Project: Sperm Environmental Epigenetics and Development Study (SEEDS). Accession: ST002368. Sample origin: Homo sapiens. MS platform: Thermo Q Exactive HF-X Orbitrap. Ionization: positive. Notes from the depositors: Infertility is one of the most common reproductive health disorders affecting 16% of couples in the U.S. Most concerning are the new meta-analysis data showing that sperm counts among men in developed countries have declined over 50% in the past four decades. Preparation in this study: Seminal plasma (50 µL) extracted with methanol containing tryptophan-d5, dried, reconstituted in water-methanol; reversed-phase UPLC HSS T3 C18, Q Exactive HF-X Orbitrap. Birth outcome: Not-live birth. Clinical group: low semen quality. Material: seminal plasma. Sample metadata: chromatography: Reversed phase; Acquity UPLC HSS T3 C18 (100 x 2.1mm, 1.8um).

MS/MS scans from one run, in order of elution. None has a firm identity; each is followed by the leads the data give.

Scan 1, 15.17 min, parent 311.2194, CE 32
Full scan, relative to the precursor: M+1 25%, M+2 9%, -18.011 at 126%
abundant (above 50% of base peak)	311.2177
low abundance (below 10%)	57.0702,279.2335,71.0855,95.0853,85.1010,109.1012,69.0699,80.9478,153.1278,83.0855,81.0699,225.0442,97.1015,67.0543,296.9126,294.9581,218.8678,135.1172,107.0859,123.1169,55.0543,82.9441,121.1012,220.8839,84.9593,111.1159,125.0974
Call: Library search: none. No confident formula. Fragments with one fitting formula: 109.1012 C8H13+, 107.0859 C8H11+, 97.1015 C7H13+, 95.0853 C7H11+, 85.1010 C6H13+, 83.0855 C6H11+, 81.0699 C6H9+, 71.0855 C5H11+, 69.0699 C5H9+, 67.0543 C5H7+, 57.0702 C4H9+, 55.0543 C4H7+.

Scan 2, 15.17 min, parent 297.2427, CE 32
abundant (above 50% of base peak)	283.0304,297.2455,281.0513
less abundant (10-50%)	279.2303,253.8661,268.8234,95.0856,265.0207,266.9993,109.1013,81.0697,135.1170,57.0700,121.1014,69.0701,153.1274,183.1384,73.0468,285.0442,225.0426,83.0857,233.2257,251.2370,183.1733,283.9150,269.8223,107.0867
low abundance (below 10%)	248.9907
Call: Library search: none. No confident formula. Fragments with one fitting formula: 153.1274 C10H17O+, 135.1170 C10H15+, 121.1014 C9H13+, 109.1013 C8H13+, 95.0856 C7H11+, 83.0857 C6H11+, 81.0697 C6H9+, 69.0701 C5H9+, 57.0700 C4H9+. The spectrum may be mixed.

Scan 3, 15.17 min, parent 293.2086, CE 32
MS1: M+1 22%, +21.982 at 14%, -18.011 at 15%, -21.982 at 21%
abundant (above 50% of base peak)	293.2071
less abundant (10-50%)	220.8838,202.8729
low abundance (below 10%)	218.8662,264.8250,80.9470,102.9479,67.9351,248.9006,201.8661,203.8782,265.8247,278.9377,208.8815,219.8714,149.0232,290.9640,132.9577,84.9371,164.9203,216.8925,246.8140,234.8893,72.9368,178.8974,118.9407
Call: Likely inorganic or metal-containing ion. Confidence 0.80.

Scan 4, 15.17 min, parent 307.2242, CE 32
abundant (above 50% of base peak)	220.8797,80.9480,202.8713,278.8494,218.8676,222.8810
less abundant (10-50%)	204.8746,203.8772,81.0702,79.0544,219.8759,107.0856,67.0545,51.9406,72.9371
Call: Ion formula probably C17H32NaO3+. Another ion of the same compound would help confirm this. The spectrum may be mixed.

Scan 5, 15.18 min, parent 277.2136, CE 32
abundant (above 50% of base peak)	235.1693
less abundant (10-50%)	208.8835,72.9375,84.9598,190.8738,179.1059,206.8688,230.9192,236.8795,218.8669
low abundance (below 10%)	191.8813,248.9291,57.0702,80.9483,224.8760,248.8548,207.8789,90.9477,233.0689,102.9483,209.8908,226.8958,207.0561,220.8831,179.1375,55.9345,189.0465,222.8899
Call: The ion is C16H30NaO2+. Another ion of the same compound would help confirm this. Much of the strong signal is not assigned to this ion. The spectrum may be mixed.

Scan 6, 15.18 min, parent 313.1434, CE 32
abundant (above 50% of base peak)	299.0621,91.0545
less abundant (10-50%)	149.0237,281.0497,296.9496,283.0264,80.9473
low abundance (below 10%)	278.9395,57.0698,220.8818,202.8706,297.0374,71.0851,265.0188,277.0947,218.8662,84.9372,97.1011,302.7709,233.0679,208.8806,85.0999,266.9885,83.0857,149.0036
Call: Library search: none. No confident formula. Fragments with one fitting formula: 97.1011 C7H13+, 91.0545 C7H7+, 71.0851 C5H11+, 57.0698 C4H9+. Often a marker: 91.0545 (benzyl or tropylium); isomers are possible. The spectrum may be mixed.

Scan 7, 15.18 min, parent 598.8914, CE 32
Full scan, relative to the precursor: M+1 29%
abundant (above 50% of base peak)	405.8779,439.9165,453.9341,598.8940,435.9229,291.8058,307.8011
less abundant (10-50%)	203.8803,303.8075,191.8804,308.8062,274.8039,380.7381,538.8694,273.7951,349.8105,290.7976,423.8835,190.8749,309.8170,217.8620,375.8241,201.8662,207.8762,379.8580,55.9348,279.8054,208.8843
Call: Likely inorganic or metal-containing ion. Confidence 0.80.

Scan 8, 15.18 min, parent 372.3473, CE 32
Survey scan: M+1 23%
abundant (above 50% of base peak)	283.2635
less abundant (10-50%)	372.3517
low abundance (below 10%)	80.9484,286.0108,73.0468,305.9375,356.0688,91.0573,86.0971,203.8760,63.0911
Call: Ion formula probably C22H46NO3+. Another ion of the same compound would help confirm this. Confidence 0.82.
Peaks:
372.3517: precursor
283.2635: C18H35O2+ loss of C4H11NO

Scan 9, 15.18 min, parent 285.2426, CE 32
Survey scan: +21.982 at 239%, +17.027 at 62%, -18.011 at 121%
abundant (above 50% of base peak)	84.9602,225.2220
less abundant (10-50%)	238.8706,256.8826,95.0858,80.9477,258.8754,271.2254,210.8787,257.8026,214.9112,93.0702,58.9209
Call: Ion formula probably C17H33O3+. A better scan would help confirm this. Much of the strong signal is not assigned to this ion.

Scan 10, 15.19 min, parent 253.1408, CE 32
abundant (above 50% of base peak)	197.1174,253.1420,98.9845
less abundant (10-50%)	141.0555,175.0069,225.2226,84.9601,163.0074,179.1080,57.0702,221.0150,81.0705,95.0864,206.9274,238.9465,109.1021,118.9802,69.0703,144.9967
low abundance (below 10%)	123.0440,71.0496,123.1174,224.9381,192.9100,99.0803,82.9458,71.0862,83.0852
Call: Ion formula probably C12H22NaO4+. The call may need more than this one scan. Confidence 0.66. The spectrum may be mixed.
Peaks:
253.1420: precursor
197.1174: C11H17O3+ loss of CH5NaO
141.0555: C7H9O3+
123.1174: C9H15+
123.0440: C7H7O2+
109.1021: C8H13+
99.0803: C6H11O+
95.0864: C7H11+
83.0852: C6H11+
81.0705: C6H9+
71.0862: C5H11+
71.0496: C4H7O+
69.0703: C5H9+
57.0702: C4H9+

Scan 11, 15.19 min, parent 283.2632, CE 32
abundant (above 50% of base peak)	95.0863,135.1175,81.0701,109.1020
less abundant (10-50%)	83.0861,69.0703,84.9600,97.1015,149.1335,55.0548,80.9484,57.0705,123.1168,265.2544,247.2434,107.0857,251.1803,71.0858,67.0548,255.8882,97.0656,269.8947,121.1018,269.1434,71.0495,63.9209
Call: Ion C18H35O2+, likely [M+H]+ of C18H34O2; structure open. Confidence 0.77. The spectrum may be mixed.
Peaks:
149.1335: C11H17+
135.1175: C10H15+
123.1168: C9H15+
121.1018: C9H13+
109.1020: C8H13+
107.0857: C8H11+
97.1015: C7H13+
97.0656: C6H9O+
95.0863: C7H11+
83.0861: C6H11+
81.0701: C6H9+
71.0858: C5H11+
71.0495: C4H7O+
69.0703: C5H9+
67.0548: C5H7+
57.0705: C4H9+
55.0548: C4H7+

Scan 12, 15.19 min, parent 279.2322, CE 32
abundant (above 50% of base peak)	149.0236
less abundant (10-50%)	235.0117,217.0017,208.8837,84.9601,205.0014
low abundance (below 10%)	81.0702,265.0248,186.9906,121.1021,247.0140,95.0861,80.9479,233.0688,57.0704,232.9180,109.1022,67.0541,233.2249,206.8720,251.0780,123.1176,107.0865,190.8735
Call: The ion is C18H31O2+. A better scan would help confirm this. Much of the strong signal is not assigned to this ion. The spectrum may be mixed.

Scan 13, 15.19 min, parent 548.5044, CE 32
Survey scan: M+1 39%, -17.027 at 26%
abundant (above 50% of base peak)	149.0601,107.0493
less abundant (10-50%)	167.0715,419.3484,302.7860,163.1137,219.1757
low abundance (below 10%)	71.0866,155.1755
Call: Tentatively Irganox 1076, CCCCCCCCCCCCCCCCCCOC(=O)CCc1cc(C(C)(C)C)c(O)c(C(C)(C)C)c1 or a related isomer (C35H62O3, [M+NH4]+). A better scan would help confirm this. Confidence 0.60.
Peaks:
149.0601: C9H9O2+
107.0493: C7H7O+
Candidates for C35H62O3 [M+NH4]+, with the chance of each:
0.60 Irganox 1076, CCCCCCCCCCCCCCCCCCOC(=O)CCc1cc(C(C)(C)C)c(O)c(C(C)(C)C)c1
0.06 octadecyl 3-(2,3-ditert-butyl-4-hydroxyphenyl)propanoate, CCCCCCCCCCCCCCCCCCOC(=O)CCc1ccc(O)c(C(C)(C)C)c1C(C)(C)C
0.03 CCCCCCCCCCCCCCC(CCC)OC(=O)CCc1cc(C(C)(C)C)c(O)c(C(C)(C)C)c1
0.03 octadecyl 3-(2,6-ditert-butyl-4-hydroxyphenyl)propanoate, CCCCCCCCCCCCCCCCCCOC(=O)CCc1c(C(C)(C)C)cc(O)cc1C(C)(C)C
0.03 CC(C)CCCCCCCCCCCCCCCOC(=O)CCc1cc(C(C)(C)C)c(O)c(C(C)(C)C)c1
0.25 other

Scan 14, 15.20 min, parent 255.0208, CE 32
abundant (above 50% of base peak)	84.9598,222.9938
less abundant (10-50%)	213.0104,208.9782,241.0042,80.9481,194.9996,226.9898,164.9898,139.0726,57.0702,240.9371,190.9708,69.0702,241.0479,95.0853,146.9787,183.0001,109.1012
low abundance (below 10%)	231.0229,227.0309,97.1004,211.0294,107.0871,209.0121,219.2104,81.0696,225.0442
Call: Likely calcium adduct ion: CaC6H15O6S+. Confidence 0.57. The spectrum may be mixed.

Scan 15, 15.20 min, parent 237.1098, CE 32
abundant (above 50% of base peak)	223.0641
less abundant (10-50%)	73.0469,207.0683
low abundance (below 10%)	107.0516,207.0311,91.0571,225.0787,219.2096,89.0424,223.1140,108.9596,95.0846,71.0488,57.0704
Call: Likely siloxane background ion. Confidence 0.95. The spectrum may be mixed.
